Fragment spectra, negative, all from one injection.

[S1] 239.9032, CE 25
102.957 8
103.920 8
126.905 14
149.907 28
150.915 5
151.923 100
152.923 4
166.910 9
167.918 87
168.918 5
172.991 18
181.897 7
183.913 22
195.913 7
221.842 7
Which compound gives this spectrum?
Likely inorganic or metal-containing ion.

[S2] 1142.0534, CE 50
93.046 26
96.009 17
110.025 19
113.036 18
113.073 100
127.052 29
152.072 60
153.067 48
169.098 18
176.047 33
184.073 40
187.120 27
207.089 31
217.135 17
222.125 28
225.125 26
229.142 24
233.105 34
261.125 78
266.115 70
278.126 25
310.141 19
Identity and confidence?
Fragments with one fitting formula: 169.098 C8H13N2O2-, 113.073 C5H9N2O-, 96.009 C4H2NO2-.

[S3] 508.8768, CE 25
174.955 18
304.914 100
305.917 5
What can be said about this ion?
Likely inorganic or metal-containing ion.

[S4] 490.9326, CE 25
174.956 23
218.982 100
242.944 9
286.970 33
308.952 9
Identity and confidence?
Likely inorganic or metal-containing ion.

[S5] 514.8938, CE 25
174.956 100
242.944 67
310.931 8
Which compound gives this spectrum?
Likely inorganic or metal-containing ion.

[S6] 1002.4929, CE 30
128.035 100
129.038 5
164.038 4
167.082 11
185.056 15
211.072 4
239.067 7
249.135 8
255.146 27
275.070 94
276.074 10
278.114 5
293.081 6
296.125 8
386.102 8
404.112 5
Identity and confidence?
Fragments with one fitting formula: 167.082 C8H11N2O2-, 128.035 C5H6NO3-.

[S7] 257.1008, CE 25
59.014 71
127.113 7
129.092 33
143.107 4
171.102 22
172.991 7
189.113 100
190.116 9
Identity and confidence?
Fragments with one fitting formula: 171.102 C9H15O3-, 129.092 C7H13O2-, 127.113 C8H15O-, 59.014 C2H3O2-.

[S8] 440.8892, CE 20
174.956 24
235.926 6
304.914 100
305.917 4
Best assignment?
Candidate ion formulas, none certain: C12H8BrCl2N2O7- 0.12.

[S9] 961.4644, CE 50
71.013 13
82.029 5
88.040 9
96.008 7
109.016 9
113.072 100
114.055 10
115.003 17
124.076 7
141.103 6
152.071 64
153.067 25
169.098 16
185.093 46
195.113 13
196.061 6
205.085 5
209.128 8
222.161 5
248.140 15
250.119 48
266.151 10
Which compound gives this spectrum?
Fragments with one fitting formula: 169.098 C8H13N2O2-, 153.067 C7H9N2O2-, 152.071 C8H10NO2-, 115.003 C4H3O4-, 114.055 C5H8NO2-, 113.072 C5H9N2O-, 96.008 C4H2NO2-, 88.040 C3H6NO2-, 82.029 C4H4NO-, 71.013 C3H3O2-.

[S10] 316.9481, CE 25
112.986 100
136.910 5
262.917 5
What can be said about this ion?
Likely inorganic or metal-containing ion.

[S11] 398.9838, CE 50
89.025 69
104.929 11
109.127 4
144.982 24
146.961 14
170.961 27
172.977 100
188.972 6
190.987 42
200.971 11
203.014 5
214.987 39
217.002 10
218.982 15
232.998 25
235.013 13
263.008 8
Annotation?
Likely inorganic or metal-containing ion.

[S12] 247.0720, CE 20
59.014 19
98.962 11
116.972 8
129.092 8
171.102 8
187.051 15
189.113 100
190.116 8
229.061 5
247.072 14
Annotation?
Neutral losses: C2H4O2 to 187.051. Fragments with one fitting formula: 171.102 C9H15O3-, 129.092 C7H13O2-, 59.014 C2H3O2-.

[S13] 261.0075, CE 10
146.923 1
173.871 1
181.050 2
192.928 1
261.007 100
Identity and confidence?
Ion C9H9O7S-, likely [M-H]- of C9H10O7S; structure open.

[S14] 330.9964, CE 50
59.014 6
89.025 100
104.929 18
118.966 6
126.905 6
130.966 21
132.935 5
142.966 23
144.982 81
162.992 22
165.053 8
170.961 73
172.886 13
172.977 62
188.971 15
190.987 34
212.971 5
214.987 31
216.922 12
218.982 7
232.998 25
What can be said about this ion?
Likely inorganic or metal-containing ion.

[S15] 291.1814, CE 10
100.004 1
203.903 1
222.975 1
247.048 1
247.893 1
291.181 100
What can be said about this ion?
Best ion formula, uncertain: C14H27O6-.

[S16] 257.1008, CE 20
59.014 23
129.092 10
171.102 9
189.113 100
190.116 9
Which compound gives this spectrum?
Fragments with one fitting formula: 171.102 C9H15O3-, 129.092 C7H13O2-, 59.014 C2H3O2-.

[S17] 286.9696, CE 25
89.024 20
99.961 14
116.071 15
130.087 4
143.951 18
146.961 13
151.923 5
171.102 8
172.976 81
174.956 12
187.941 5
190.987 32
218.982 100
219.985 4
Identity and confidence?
Likely inorganic or metal-containing ion.

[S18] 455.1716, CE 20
409.165 100 C24H25O6- loss of CH2O2
410.169 15
455.171 33 C25H27O8- precursor
Best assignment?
Composition C25H27O8-; not identified further.

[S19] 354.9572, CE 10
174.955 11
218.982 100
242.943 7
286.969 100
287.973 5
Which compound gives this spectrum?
Likely inorganic or metal-containing ion.

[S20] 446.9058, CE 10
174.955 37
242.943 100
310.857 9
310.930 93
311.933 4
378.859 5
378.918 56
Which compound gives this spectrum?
Likely inorganic or metal-containing ion.

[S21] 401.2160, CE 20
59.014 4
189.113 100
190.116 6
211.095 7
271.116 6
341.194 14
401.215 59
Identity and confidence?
Neutral losses: C2H4O2 to 341.194.

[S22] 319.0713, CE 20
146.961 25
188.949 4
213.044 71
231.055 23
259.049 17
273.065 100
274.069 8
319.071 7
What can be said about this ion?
Neutral losses: CH2O2 to 273.065, C2H4O2 to 259.049.

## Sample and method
Organism listed for the study: Homo sapiens
Project: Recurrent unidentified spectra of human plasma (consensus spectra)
